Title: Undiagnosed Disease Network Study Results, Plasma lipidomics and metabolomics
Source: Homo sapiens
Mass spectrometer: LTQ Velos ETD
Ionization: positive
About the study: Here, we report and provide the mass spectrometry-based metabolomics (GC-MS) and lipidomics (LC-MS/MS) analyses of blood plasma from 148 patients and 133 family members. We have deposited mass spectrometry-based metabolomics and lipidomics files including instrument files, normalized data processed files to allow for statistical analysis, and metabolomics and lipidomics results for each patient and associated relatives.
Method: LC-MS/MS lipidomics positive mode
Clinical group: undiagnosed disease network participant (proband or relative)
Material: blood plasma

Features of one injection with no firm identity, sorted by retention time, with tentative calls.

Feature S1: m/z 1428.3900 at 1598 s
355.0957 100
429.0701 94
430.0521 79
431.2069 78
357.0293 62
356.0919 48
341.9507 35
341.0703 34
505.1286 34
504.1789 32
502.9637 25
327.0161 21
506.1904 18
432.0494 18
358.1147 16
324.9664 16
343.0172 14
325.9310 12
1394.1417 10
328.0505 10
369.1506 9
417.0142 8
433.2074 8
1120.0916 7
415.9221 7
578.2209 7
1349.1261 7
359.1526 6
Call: Reads as siloxane background ion. This scan alone may not settle the call.

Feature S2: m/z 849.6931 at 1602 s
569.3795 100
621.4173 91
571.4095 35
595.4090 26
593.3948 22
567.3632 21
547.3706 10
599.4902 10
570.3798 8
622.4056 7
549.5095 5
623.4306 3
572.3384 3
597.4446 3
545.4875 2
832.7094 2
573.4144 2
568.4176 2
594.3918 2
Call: The ion is C53H94NaO6+. This scan alone may not settle the call.

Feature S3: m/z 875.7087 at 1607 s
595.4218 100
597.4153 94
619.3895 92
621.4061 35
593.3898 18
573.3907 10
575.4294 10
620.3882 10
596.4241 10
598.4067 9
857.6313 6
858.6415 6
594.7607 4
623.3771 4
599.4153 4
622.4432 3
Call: The ion is C55H96NaO6+. This scan alone may not settle the call.

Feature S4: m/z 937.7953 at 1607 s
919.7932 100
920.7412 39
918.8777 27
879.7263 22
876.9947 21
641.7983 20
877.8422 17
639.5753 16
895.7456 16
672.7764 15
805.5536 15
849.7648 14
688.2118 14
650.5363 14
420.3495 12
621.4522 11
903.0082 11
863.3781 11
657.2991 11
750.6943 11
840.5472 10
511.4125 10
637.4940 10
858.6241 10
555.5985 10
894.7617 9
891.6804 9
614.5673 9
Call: Tentative composition C59H105N2O6+. This ion alone may not settle the call.

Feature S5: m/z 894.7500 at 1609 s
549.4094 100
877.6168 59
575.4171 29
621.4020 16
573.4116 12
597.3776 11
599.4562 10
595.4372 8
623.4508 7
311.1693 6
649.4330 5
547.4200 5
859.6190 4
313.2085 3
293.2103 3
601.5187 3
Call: The ion is C57H100NO6+. This scan alone may not settle the call. Much of the strong signal is not assigned to this ion.

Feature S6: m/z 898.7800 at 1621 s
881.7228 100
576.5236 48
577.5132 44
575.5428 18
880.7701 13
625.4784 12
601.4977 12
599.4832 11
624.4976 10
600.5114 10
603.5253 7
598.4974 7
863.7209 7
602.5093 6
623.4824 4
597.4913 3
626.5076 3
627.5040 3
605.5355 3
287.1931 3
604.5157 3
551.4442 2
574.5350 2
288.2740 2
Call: The ion is C57H104NO6+. This scan alone may not settle the call. Much of the strong signal is not assigned to this ion.

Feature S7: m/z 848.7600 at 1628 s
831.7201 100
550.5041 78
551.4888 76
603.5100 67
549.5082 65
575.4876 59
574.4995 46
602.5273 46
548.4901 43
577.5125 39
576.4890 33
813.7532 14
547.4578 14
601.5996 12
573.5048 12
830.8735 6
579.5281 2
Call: Tentative composition C53H100NO6+. The selected precursor is its M+2 isotope peak.

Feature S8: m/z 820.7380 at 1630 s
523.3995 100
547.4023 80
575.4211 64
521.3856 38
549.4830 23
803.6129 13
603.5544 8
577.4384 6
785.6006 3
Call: Tentative composition C51H98NO6+. This scan alone may not settle the call. Much of the strong signal is not assigned to this ion.

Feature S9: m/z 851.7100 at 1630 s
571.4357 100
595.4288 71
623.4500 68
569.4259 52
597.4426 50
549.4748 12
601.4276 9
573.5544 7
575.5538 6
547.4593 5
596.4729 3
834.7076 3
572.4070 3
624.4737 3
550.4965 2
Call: Tentative composition C55H95O6+. This scan alone may not settle the call.

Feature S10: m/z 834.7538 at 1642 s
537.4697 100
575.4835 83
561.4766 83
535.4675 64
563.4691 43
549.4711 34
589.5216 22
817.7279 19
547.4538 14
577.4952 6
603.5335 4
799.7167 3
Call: The ion is C52H100NO6+.

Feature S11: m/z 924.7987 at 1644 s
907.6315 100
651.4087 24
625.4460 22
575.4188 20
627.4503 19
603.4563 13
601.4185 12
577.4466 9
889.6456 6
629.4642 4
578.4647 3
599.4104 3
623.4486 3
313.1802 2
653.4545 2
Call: Tentative composition C59H106NO6+. Much of the strong signal is not assigned to this ion.

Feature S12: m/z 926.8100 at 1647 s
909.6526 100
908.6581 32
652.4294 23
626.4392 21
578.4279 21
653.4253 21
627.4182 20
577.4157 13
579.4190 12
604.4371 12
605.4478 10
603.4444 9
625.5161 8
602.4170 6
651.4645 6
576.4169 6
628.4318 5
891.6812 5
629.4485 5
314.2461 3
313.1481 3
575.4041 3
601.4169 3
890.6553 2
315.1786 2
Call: Tentative composition C59H106NO6+. The selected precursor is its M+2 isotope peak.

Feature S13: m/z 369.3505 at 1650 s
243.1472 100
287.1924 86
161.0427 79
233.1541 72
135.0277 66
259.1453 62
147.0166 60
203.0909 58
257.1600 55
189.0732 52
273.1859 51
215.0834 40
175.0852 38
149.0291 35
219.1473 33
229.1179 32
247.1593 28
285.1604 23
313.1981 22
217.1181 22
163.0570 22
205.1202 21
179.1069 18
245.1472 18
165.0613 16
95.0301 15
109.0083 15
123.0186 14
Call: The ion is C27H45+. This scan alone may not settle the call. Much of the strong signal is not assigned to this ion.

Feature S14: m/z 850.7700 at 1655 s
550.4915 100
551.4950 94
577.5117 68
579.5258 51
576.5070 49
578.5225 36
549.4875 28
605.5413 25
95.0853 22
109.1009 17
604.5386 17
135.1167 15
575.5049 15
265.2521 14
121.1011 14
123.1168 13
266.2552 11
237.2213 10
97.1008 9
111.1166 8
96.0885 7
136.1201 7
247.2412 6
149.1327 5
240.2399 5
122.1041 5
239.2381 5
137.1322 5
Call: Fragments with one fitting formula: 149.1327 C11H17+, 135.1167 C10H15+, 123.1168 C9H15+, 121.1011 C9H13+, 111.1166 C8H15+, 109.1009 C8H13+, 97.1008 C7H13+, 95.0853 C7H11+.

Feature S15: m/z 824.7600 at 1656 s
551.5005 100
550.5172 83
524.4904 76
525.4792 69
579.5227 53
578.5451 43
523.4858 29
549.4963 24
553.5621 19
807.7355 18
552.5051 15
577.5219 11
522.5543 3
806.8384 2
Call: The ion is C51H100NO6+. The selected precursor is its M+2 isotope peak.

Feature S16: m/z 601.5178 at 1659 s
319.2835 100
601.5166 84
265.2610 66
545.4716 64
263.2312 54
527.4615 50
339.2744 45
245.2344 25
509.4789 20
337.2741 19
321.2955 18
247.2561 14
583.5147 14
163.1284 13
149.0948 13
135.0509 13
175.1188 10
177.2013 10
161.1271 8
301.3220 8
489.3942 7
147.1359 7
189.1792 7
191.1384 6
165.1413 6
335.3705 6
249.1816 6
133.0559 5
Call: Tentative composition C39H69O4+.

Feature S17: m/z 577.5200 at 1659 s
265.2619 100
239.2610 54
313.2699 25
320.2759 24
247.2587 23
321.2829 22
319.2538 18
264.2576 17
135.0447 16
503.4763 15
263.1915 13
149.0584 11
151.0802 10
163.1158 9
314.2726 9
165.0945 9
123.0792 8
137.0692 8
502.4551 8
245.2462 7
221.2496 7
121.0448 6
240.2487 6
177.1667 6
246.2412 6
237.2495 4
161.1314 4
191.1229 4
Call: The ion is C37H69O4+. This scan alone may not settle the call. Much of the strong signal is not assigned to this ion.

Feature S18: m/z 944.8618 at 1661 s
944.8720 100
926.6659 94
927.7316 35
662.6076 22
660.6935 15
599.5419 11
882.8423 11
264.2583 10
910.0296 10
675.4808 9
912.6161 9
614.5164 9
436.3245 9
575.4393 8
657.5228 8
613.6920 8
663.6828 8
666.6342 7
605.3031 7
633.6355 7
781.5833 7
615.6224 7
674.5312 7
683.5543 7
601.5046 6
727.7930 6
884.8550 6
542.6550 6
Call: Tentative composition C60H114NO6+.

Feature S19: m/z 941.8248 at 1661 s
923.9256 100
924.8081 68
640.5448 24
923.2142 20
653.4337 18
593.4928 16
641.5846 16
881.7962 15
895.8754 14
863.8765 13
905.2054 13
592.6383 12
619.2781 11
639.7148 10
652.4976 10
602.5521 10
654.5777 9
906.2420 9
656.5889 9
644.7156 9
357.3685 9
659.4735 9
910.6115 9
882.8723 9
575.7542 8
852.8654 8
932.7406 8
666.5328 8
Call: Tentative composition C59H109N2O6+. This ion alone may not settle the call.
